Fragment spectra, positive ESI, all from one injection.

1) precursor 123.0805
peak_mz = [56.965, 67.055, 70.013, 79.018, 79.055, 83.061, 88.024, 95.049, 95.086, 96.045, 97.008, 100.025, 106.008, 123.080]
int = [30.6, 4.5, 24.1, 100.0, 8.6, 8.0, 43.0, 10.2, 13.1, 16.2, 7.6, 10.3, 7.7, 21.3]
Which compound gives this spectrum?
Likely formula C8H10O ([M+H]+, ion C8H11O+). Retention 1.6 min.

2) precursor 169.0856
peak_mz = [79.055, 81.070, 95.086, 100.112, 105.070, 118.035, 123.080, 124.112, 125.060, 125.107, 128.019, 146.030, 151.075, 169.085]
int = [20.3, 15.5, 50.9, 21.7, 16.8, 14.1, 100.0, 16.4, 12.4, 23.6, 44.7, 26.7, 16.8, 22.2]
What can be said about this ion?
Likely formula C9H12O3 ([M+H]+, ion C9H13O3+). Confidence 0.88. Retention 1.7 min.
Peaks:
- 79.055 C6H7+ (C3H6O3 lost)
- 81.070 C6H9+ (C3H4O3 lost)
- 95.086 C7H11+ (C2H2O3 lost)
- 105.070 C8H9+ (CH2O2 + H2O lost)
- 123.080 C8H11O+ (CH2O2 lost)
- 125.060 C7H9O2+ (C2H4O lost)
- 151.075 C9H11O2+ (H2O lost)
- 169.085 C9H13O3+ precursor

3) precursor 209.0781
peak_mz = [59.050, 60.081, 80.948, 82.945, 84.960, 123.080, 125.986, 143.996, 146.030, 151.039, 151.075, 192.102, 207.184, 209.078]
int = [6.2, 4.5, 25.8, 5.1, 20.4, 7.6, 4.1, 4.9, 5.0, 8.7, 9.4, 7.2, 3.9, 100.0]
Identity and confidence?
Ion formula C9H14NaO4+; adduct and structure open. Another ion of the same compound would help confirm this. Retention 2.2 min.

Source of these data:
Source: Homo sapiens
Instrument: Q Exactive
Study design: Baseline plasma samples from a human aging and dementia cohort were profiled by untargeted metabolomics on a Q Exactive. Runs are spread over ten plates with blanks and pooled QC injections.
This injection: material: blood plasma
Dataset: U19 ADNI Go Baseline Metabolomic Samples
